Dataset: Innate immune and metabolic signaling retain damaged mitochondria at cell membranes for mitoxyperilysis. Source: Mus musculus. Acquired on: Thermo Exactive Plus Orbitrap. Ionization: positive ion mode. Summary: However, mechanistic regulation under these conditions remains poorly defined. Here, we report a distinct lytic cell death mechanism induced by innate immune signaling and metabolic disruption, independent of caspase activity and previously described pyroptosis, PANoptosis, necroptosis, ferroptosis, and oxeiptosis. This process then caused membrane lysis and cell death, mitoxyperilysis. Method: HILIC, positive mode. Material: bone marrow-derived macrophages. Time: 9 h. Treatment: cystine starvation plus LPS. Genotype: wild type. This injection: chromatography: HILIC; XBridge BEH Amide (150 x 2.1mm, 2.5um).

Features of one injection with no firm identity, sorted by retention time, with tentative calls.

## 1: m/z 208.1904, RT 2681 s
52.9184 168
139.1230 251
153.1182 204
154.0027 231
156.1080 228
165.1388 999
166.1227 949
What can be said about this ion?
Unassigned.

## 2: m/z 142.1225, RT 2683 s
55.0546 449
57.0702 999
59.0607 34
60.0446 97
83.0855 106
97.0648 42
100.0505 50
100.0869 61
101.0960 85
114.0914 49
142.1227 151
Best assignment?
Best ion formula, uncertain: C8H16NO+. (p = 0.80).
Assigned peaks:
- 142.1227 C8H16NO+ (precursor)
- 114.0914 C6H12NO+ (loss of C2H4)
- 101.0960 C6H13O+ (loss of C2H3N)
- 97.0648 C6H9O+ (loss of C2H7N)
- 83.0855 C6H11+ (loss of C2H5NO)
- 60.0446 C2H6NO+ (loss of C6H10)
- 57.0702 C4H9+ (loss of C4H7NO)
- 55.0546 C4H7+ (loss of C4H9NO)

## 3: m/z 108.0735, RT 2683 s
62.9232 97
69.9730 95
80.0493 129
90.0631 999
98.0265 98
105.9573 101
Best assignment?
Best ion formula, uncertain: C4H11O3+. The selected precursor is its M+1 isotope peak.

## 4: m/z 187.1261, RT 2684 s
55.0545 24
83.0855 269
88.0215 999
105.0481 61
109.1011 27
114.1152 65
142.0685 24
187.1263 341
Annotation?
Likely 3-cyclohexyl-1,1-dimethylthiourea, CN(C)C(=S)NC1CCCCC1 (C9H18N2S, [M+H]+). (p = 0.74).
Assigned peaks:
- 187.1263 C9H19N2S+ (precursor)
- 105.0481 C3H9N2S+ (loss of C6H10)
- 88.0215 C3H6NS+ (loss of C6H13N)
- 83.0855 C6H11+
Chance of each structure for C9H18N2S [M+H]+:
- 3-cyclohexyl-1,1-dimethylthiourea, CN(C)C(=S)NC1CCCCC1, p=0.74
- something else, p=0.26

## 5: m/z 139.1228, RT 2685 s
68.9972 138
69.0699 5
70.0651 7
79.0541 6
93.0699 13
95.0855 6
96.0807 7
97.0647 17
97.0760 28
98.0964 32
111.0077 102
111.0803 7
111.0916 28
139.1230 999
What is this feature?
Best ion formula, uncertain: C8H15N2+.

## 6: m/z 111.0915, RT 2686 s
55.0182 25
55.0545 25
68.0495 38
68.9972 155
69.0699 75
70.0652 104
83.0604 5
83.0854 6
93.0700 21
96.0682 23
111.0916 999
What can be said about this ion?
The ion is C6H11N2+. (p = 0.97).
Assigned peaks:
- 111.0916 C6H11N2+ (precursor)
- 70.0652 C4H8N+ (loss of C2H3N)
- 69.0699 C5H9+ (loss of CH2N2)
- 68.0495 C4H6N+ (loss of C2H5N)
- 55.0545 C4H7+ (loss of C2H4N2)

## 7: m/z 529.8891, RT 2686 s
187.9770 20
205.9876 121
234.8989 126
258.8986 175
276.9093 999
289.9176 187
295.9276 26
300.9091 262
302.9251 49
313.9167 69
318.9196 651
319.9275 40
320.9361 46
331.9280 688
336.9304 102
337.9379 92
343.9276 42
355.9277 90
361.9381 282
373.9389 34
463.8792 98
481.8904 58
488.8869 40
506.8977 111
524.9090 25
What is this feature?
Likely inorganic or metal-containing ion. (p = 0.80)

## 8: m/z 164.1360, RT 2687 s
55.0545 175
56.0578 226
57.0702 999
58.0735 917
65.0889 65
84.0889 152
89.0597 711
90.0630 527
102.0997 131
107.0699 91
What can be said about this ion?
Unknown.

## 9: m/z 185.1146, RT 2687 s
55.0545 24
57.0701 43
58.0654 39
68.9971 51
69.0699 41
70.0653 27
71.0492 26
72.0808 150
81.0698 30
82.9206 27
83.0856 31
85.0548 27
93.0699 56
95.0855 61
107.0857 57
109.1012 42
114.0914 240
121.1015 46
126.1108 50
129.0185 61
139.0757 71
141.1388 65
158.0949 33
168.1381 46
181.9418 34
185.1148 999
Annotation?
By mass alone: 139.0757 C8H11O2+, 114.0914 C6H12NO+, 57.0701 C4H9+.

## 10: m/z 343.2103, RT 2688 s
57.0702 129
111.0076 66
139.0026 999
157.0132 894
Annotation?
Tentatively tributyl (Z)-prop-1-ene-1,2,3-tricarboxylate, CCCCOC(=O)C=C(CC(=O)OCCCC)C(=O)OCCCC or a related isomer (C18H30O6, [M+H]+). Likely class: Carboxylic acids and derivatives. (p = 0.53).
Assigned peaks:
- 157.0132 C6H5O5+
- 111.0076 C5H3O3+
- 57.0702 C4H9+

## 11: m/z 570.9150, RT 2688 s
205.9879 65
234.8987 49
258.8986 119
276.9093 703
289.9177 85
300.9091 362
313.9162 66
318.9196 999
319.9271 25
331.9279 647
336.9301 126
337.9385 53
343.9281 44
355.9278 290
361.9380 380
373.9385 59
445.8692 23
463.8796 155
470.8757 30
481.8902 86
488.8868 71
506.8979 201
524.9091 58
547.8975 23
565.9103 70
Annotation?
Likely inorganic or metal-containing ion. (p = 0.80)

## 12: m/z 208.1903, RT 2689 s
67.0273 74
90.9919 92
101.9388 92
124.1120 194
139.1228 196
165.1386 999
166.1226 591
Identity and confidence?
Not annotated.

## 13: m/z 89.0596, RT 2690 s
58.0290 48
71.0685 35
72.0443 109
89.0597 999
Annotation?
Best ion formula, uncertain: C4H9O2+. This ion alone may not settle the call.

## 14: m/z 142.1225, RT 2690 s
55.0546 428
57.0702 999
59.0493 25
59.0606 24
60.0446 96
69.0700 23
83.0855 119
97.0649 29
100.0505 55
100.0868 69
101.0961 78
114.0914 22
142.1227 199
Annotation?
Best ion formula, uncertain: C8H16NO+. (p = 0.80).
Assigned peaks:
- 142.1227 C8H16NO+ (precursor)
- 101.0961 C6H13O+ (loss of C2H3N)
- 83.0855 C6H11+ (loss of C2H5NO)
- 60.0446 C2H6NO+ (loss of C6H10)
- 57.0702 C4H9+ (loss of C4H7NO)
- 55.0546 C4H7+ (loss of C4H9NO)

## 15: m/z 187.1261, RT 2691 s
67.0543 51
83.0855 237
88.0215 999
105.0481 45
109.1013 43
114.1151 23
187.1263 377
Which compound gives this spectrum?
Likely 3-cyclohexyl-1,1-dimethylthiourea, CN(C)C(=S)NC1CCCCC1 (C9H18N2S, [M+H]+). (p = 0.74).
Assigned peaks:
- 187.1263 C9H19N2S+ (precursor)
- 109.1013 C8H13+ (loss of CH6N2S)
- 105.0481 C3H9N2S+ (loss of C6H10)
- 88.0215 C3H6NS+ (loss of C6H13N)
- 83.0855 C6H11+
- 67.0543 C5H7+
Chance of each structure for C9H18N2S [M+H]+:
- 3-cyclohexyl-1,1-dimethylthiourea, CN(C)C(=S)NC1CCCCC1, p=0.74
- something else, p=0.26
